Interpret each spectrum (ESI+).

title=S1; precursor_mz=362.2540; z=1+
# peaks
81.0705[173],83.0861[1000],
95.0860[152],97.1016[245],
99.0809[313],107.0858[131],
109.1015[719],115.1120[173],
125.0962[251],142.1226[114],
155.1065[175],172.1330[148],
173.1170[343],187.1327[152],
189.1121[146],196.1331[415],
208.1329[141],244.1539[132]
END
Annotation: Candidate ion formulas, none certain: C18H36NO6+ 0.85. If C18H36NO6+: fragment formulas: 196.1331 C11H18NO2+, 109.1015 C8H13+, 83.0861 C6H11+. RT 3.5 min.

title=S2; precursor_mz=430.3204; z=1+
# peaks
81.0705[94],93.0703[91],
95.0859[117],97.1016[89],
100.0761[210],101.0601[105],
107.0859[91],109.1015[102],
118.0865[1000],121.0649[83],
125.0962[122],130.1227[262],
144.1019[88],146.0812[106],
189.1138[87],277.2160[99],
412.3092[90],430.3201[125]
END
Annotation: Small ions: 146.0812 C6H12NO3+, 130.1227 C7H16NO+, 118.0865 C5H12NO2+, 100.0761 C5H10NO+, 95.0859 C7H11+. RT 3.6 min.

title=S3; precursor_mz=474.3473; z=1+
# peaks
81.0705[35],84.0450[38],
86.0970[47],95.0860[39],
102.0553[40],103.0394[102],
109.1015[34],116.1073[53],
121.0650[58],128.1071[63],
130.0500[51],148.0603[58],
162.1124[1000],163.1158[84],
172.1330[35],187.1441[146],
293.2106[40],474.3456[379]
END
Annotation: Small ions: 130.0500 C5H8NO3+, 128.1071 C7H14NO+, 121.0650 C8H9O+, 116.1073 C6H14NO+, 103.0394 C4H7O3+. RT 3.4 min.

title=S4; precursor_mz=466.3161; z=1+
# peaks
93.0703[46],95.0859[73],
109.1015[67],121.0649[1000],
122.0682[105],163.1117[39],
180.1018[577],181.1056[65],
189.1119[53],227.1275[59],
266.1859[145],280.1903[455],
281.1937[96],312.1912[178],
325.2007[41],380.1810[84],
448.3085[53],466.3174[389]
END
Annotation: Peaks explained: 280.1903 C16H26NO3+, 180.1018 C10H14NO2+, 121.0649 C8H9O+. Tentative composition C26H44NO6+. Estimated probability 0.88. RT 3.6 min.

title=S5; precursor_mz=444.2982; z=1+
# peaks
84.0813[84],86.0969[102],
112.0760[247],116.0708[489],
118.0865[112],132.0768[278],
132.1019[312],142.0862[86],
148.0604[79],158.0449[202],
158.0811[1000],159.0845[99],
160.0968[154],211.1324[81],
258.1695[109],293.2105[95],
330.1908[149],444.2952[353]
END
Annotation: Small ions: 132.1019 C6H14NO2+, 118.0865 C5H12NO2+, 116.0708 C5H10NO2+, 112.0760 C6H10NO+, 86.0969 C5H12N+. RT 3.6 min.

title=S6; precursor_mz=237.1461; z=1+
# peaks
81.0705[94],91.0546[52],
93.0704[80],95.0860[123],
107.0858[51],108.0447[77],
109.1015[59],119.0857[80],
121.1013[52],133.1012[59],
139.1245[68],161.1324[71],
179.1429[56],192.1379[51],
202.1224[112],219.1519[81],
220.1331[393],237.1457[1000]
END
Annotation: Tentative composition C12H22NaO3+. This ion alone may not settle the call. Estimated probability 0.86. RT 3.4 min.

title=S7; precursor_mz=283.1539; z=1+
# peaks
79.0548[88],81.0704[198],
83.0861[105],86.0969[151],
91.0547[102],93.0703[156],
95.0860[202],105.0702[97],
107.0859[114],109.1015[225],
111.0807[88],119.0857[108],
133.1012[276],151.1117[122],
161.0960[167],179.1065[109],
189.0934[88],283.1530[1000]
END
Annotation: Precursor loses C5H8O4 to 151.1117. Small ions: 109.1015 C8H13+, 95.0860 C7H11+, 93.0703 C7H9+, 86.0969 C5H12N+, 81.0704 C6H9+. Commonly read as 86.0969 (leucine or isoleucine immonium), though other structures fit. RT 3.5 min.

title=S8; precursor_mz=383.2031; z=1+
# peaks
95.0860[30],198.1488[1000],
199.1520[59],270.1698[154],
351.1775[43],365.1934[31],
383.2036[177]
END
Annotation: Tentative composition C18H32NaO7+. The call may need more than this one scan. Some main peaks are unassigned, so the spectrum may be mixed. RT 3.5 min.

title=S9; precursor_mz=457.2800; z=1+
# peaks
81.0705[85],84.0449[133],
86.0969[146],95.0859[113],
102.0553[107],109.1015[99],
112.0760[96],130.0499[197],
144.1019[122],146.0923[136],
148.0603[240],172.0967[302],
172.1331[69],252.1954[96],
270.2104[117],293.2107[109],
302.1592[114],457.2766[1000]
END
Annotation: Small ions: 146.0923 C5H12N3O2+, 144.1019 C7H14NO2+, 130.0499 C5H8NO3+, 86.0969 C5H12N+, 84.0449 C4H6NO+. Commonly read as 86.0969 (leucine or isoleucine immonium), 84.0449 (glutamate or glutamine fragment), though other structures fit. RT 3.6 min.

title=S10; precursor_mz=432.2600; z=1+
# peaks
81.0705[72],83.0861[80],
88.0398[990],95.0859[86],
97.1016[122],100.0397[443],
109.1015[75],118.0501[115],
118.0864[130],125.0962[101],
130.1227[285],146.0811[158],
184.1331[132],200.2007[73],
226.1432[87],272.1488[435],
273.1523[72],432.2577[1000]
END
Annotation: Small ions: 146.0811 C6H12NO3+, 130.1227 C7H16NO+, 118.0864 C5H12NO2+, 100.0397 C4H6NO2+, 88.0398 C3H6NO2+. Candidate ion formulas, none certain: C21H38NO8+ 0.60. RT 3.5 min.

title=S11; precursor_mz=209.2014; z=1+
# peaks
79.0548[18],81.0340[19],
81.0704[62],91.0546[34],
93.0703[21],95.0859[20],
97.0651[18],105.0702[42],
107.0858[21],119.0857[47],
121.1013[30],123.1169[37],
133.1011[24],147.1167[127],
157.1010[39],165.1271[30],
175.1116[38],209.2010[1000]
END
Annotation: Main product ions: 123.1169 C9H15+, 107.0858 C8H11+, 105.0702 C8H9+, 93.0703 C7H9+, 91.0546 C7H7+, 81.0704 C6H9+. Tentative composition C13H25N2+. RT 3.5 min.

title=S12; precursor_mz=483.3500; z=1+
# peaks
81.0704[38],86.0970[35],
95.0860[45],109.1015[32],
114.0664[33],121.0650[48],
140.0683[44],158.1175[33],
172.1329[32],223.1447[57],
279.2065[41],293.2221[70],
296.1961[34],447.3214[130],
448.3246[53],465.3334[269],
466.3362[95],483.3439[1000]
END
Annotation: Small ions: 121.0650 C8H9O+, 114.0664 C4H8N3O+, 95.0860 C7H11+, 86.0970 C5H12N+, 81.0704 C6H9+. RT 3.5 min.

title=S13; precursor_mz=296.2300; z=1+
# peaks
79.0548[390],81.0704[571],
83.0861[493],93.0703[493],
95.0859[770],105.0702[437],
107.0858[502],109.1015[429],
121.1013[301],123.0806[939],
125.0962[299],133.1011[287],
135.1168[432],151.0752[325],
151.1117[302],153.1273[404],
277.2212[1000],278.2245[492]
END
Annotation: Tentative composition C18H31O3+. The selected precursor is its M+1 isotope peak. Estimated probability 0.88. RT 3.6 min.

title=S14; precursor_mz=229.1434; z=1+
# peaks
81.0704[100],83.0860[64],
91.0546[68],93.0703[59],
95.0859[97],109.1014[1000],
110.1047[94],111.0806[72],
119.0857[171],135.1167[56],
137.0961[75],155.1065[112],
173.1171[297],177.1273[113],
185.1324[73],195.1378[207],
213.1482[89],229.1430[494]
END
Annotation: Assigned ions: 173.1171 C9H17O3+, 109.1014 C8H13+. C12H21O4+; most likely C12H20O4 as [M+H]+. No structure assigned. Estimated probability 0.89. RT 3.6 min.

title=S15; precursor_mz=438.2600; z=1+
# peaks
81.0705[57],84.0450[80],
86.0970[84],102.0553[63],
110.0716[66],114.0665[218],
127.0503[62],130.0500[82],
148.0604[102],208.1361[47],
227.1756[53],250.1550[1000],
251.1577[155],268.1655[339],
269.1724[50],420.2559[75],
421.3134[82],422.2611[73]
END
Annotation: Small ions: 130.0500 C5H8NO3+, 114.0665 C4H8N3O+, 110.0716 C5H8N3+, 86.0970 C5H12N+, 84.0450 C4H6NO+. Candidate ion formulas, none certain: C22H36N3O6+ 0.13. RT 3.4 min.

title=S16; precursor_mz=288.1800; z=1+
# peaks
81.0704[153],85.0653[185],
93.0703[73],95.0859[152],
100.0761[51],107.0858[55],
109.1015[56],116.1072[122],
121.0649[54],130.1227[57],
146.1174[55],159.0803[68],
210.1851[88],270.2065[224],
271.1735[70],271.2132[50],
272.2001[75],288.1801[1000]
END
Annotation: Tentative composition C14H26NO5+. Estimated probability 0.63. RT 3.4 min.

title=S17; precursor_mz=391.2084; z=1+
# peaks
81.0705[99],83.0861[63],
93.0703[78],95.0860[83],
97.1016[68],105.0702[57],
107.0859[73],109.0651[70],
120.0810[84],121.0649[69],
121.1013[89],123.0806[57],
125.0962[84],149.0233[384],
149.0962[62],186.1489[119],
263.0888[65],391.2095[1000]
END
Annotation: Small ions: 120.0810 C8H10N+, 107.0859 C8H11+, 95.0860 C7H11+, 93.0703 C7H9+, 81.0705 C6H9+. Commonly read as 120.0810 (phenylalanine immonium), though other structures fit. Candidate ion formulas, none certain: C18H35N2O3S2+ 0.26. RT 3.5 min.

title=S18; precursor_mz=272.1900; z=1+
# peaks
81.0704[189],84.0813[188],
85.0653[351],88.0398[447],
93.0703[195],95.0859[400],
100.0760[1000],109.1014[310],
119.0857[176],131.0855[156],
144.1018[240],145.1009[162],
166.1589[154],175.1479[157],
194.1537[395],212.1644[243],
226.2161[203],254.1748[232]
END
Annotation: Small ions: 109.1014 C8H13+, 95.0859 C7H11+, 93.0703 C7H9+, 84.0813 C5H10N+, 81.0704 C6H9+. Commonly read as 84.0813 (lysine or pipecolate immonium), though other structures fit. RT 3.5 min.

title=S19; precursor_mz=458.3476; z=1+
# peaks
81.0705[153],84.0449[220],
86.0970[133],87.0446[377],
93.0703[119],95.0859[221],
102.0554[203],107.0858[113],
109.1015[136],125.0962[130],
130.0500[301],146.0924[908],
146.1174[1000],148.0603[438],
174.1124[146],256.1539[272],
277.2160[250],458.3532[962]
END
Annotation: Small ions: 146.0924 C5H12N3O2+, 130.0500 C5H8NO3+, 95.0859 C7H11+, 87.0446 C4H7O2+, 84.0449 C4H6NO+. Commonly read as 84.0449 (glutamate or glutamine fragment), though other structures fit. RT 3.5 min.

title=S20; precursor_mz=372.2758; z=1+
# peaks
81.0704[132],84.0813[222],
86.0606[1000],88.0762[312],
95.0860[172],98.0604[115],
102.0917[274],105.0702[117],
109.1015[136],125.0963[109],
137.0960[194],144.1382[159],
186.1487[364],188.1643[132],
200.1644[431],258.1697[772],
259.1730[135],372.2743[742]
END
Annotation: Tentative composition C20H38NO5+. This scan alone may not settle the call. Estimated probability 0.65. RT 3.5 min.

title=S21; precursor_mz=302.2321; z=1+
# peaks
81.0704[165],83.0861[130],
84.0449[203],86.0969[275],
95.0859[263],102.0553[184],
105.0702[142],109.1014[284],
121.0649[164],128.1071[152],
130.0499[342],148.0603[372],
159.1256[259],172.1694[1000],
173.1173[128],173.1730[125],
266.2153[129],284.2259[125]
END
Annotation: Fragments: 172.1694 C10H22NO+, 148.0603 C5H10NO4+, 130.0499 C5H8NO3+, 109.1014 C8H13+. Tentative composition C16H32NO4+. Estimated probability 0.83. RT 3.4 min.

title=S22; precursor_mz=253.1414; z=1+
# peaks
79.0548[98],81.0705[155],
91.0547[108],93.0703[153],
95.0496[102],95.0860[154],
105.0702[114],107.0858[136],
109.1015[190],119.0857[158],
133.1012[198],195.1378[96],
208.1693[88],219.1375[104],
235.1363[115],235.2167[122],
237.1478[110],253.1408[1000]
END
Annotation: Tentative composition C12H22NaO4+. This scan alone may not settle the call. Estimated probability 0.69. RT 3.4 min.

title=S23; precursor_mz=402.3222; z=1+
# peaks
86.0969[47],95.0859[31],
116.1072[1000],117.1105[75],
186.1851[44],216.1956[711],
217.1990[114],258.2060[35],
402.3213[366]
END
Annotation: Candidate ion formulas, none certain: C22H44NO5+ 0.83. If right, neutral C22H43NO5, [M+H]+. If C22H44NO5+: peaks explained: 216.1956 C12H26NO2+, 186.1851 C11H24NO+, 116.1072 C6H14NO+, 86.0969 C5H12N+. RT 3.6 min.

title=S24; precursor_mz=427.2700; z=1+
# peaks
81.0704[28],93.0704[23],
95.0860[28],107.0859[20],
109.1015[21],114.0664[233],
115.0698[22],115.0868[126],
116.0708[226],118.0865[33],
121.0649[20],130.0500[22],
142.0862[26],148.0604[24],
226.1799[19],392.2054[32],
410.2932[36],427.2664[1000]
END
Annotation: Small ions: 118.0865 C5H12NO2+, 116.0708 C5H10NO2+, 115.0868 C5H11N2O+, 114.0664 C4H8N3O+, 81.0704 C6H9+. Candidate ion formulas, none certain: C24H35N4O3+ 0.23. RT 3.5 min.

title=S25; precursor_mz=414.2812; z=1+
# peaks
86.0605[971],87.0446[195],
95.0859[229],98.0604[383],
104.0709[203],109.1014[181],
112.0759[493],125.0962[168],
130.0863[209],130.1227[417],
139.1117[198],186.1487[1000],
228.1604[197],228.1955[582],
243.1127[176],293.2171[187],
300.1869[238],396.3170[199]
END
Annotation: Small ions: 130.1227 C7H16NO+, 112.0759 C6H10NO+, 98.0604 C5H8NO+, 95.0859 C7H11+, 86.0605 C4H8NO+. RT 3.6 min.

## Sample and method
Species named by the depositors: Homo sapiens
Acquired on: Q Exactive
Preparation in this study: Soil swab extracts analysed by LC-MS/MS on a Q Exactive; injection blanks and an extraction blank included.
Material: soil beneath corpse left hip
Setting: pine forest
Health: post rupture
Time: 18 days since placement
Treatment: corpse decomposition
Dataset: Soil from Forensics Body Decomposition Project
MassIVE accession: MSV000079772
